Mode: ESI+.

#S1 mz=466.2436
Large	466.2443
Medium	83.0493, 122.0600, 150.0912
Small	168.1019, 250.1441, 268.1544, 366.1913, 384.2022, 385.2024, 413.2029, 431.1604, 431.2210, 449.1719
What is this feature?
Ion formula probably C24H36NO8+. Eluted at 397 s.

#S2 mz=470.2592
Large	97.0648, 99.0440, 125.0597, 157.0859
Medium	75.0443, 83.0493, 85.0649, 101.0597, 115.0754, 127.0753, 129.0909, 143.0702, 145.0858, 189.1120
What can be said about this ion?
C20H40NO11+; most likely C20H36O11 as [M+NH4]+. No structure assigned. Eluted at 399 s.
Candidates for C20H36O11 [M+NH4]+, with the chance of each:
- COC1OC(C)C(OC)C(C)(OC2OC(CO)C(OC)C(OC)C2OC(C)=O)C1OC 0.10
- not listed 0.90

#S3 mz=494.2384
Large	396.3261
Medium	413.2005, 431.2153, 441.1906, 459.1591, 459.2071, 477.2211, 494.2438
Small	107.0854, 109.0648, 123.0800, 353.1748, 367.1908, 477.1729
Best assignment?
C25H36NO9+; most likely C25H32O9 as [M+NH4]+. No structure assigned. Some main peaks are unassigned, so the spectrum may be mixed. Eluted at 400 s.

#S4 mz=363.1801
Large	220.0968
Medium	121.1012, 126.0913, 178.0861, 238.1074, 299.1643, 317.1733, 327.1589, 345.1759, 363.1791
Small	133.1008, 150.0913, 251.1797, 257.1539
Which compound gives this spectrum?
Neutral losses: 2 H2O to 327.1589, CH2O2 + H2O to 299.1643. C20H27O6+; most likely C20H26O6 as [M+H]+. No structure assigned. Some main peaks are unassigned, so the spectrum may be mixed. Eluted at 402 s.

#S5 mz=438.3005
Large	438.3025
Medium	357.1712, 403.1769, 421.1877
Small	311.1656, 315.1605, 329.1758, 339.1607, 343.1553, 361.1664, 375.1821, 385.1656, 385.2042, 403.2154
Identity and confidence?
No formula scored well. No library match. Eluted at 406 s.

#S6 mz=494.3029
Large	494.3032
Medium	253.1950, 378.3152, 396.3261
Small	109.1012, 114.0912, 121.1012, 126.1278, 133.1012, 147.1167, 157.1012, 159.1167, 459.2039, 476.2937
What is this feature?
Neutral losses: H3PO4 to 396.3261. Fragments with one fitting formula: 157.1012 C12H13+, 147.1167 C11H15+, 109.1012 C8H13+. Candidate ion formulas, none certain: C27H45NO5P+, score 0.48. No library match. Eluted at 407 s.

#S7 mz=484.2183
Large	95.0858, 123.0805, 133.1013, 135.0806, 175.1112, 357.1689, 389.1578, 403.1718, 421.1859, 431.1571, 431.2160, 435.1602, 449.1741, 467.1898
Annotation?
Fragments with one fitting formula: 135.0806 C9H11O+, 123.0805 C8H11O+, 95.0858 C7H11+. No formula scored well. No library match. Eluted at 409 s.

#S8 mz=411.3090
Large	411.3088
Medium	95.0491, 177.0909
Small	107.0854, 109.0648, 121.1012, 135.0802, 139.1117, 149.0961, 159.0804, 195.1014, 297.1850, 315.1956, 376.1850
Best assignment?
Fragments with one fitting formula: 149.0961 C10H13O+, 139.1117 C9H15O+, 95.0491 C6H7O+. No formula scored well. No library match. Eluted at 411 s.

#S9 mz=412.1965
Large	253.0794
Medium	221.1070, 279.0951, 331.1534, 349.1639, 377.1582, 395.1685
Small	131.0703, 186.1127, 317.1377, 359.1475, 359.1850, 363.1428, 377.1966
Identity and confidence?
Neutral losses: H2O + NH3 to 377.1582. Ion formula probably C20H30NO8+. Eluted at 412 s.

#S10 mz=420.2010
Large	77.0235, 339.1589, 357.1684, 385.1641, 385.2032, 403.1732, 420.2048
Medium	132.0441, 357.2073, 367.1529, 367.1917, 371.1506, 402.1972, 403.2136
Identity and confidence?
Neutral losses: NH3 to 403.1732, H2O + NH3 to 385.1641. Fragments with one fitting formula: 77.0235 C2H5O3+. No formula scored well. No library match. Eluted at 414 s.

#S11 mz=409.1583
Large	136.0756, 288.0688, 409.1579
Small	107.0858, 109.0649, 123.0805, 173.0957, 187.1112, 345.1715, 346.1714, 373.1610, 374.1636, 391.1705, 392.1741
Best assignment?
Fragments with one fitting formula: 136.0756 C8H10NO+. Candidate ion formulas, none certain: C23H25N2O3S+, score 0.72. Top candidate: [M+H]+ of C23H24N2O3S. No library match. Eluted at 414 s.

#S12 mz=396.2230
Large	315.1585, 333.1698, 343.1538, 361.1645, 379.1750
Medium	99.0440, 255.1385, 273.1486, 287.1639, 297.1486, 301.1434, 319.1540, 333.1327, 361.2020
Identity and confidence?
Ion formula C17H34NO9+; adduct and structure open. A better scan would help confirm this. Some main peaks are unassigned, so the spectrum may be mixed. Eluted at 416 s.

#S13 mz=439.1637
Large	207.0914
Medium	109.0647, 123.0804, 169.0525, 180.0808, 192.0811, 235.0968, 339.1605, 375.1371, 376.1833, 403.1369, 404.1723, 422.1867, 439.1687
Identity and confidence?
Fragments with one fitting formula: 123.0804 C8H11O+, 109.0647 C7H9O+. No formula scored well. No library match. Eluted at 421 s.

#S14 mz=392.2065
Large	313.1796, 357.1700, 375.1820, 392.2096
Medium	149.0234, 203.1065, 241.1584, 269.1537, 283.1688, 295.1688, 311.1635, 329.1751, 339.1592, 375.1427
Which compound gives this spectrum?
Neutral losses: H2O + NH3 to 357.1700. No formula scored well. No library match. Eluted at 421 s.

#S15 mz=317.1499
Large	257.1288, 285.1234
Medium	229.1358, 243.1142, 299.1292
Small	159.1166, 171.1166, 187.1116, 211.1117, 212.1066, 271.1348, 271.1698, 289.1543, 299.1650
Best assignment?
Neutral losses: CH4O to 285.1234, C2H4O2 to 257.1288. C17H21N2O4+; most likely C17H20N2O4 as [M+H]+. No structure assigned. Eluted at 423 s.

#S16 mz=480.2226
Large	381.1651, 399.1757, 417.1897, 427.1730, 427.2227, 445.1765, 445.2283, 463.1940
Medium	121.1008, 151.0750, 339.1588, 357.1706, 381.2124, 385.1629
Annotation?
C24H34NO9+; most likely C24H30O9 as [M+NH4]+. No structure assigned. Eluted at 425 s.

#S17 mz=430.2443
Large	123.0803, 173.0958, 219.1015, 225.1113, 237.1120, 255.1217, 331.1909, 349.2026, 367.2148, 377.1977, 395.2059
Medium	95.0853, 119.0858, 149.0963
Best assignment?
Neutral losses: H2O + NH3 to 395.2059. C21H36NO8+; most likely C21H32O8 as [M+NH4]+. No structure assigned. Eluted at 425 s.

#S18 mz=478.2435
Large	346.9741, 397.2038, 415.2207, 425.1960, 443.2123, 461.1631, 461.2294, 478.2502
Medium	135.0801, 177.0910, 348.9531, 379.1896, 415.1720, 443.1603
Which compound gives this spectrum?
Ion formula C25H36NO8+; adduct and structure open. Eluted at 426 s.

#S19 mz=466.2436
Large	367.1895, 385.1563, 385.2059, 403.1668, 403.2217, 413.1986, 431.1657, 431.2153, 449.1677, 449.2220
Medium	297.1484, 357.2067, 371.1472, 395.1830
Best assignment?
C24H36NO8+; most likely C24H32O8 as [M+NH4]+. No structure assigned. Eluted at 427 s.

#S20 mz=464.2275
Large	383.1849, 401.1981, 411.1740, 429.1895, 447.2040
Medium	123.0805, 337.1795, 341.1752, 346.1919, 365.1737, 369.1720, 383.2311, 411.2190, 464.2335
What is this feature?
Neutral losses: H2O + NH3 to 429.1895. C24H34NO8+; most likely C24H30O8 as [M+NH4]+. No structure assigned. Eluted at 427 s.

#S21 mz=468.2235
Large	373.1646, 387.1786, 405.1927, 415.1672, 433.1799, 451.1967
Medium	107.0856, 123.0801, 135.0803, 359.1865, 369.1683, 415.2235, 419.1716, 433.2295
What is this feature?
Neutral losses: NH3 to 451.1967. C23H34NO9+; most likely C23H30O9 as [M+NH4]+. No structure assigned. Eluted at 433 s.

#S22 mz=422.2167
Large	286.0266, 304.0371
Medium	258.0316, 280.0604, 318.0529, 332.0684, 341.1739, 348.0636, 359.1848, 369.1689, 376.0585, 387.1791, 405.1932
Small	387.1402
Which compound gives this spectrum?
Neutral losses: H2O + NH3 to 387.1791. C22H32NO7+; most likely C22H28O7 as [M+NH4]+. No structure assigned. Some main peaks are unassigned, so the spectrum may be mixed. Eluted at 435 s.

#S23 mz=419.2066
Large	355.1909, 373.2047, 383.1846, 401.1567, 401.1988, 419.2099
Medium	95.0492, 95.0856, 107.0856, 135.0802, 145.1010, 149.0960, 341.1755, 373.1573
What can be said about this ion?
Neutral losses: 2 H2O to 383.1846, CH2O2 + H2O to 355.1909. Fragments with one fitting formula: 149.0960 C10H13O+, 135.0802 C9H11O+, 107.0856 C8H11+. No formula scored well. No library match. Eluted at 436 s.

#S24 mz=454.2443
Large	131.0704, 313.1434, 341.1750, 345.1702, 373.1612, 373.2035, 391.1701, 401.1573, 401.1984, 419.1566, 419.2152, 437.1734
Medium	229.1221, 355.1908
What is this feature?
C23H36NO8+; most likely C23H32O8 as [M+NH4]+. No structure assigned. Eluted at 438 s.

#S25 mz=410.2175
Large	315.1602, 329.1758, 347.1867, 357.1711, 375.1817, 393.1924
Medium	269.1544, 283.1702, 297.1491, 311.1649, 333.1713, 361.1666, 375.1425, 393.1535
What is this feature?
C21H32NO7+; most likely C21H28O7 as [M+NH4]+. No structure assigned. Eluted at 439 s.

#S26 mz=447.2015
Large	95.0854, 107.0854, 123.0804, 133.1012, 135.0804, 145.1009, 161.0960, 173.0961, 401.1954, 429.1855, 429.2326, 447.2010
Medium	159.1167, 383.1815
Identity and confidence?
Neutral losses: CH2O2 to 401.1954. Ion formula C24H31O8+; adduct and structure open. Eluted at 439 s.

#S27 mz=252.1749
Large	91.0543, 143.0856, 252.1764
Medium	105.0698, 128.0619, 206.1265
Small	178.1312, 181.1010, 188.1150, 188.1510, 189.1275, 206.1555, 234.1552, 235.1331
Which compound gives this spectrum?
Fragments with one fitting formula: 143.0856 C11H11+, 105.0698 C8H9+, 91.0543 C7H7+. Candidate ion formulas, none certain: C18H22N+, score 0.90. Top candidate: [M+H]+ of C18H21N. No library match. Eluted at 443 s.

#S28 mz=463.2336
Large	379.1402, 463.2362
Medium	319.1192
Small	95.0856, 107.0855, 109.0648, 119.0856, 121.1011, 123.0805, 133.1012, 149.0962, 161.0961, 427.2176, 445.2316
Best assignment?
Fragments with one fitting formula: 133.1012 C10H13+, 107.0855 C8H11+, 95.0856 C7H11+. No formula scored well. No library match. Eluted at 443 s.

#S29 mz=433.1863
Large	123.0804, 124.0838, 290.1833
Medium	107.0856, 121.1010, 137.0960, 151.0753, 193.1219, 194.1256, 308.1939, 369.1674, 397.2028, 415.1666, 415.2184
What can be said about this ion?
Ion formula probably C23H29O8+. Eluted at 443 s.

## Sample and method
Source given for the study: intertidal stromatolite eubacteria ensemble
Mass spectrometer: Q Exactive
Extract: methanol (100%)
Site: S1
Method: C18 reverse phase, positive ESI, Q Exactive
Setting: stromatolite barrage pool
Material: pool water (dissolved organic matter)
Dataset: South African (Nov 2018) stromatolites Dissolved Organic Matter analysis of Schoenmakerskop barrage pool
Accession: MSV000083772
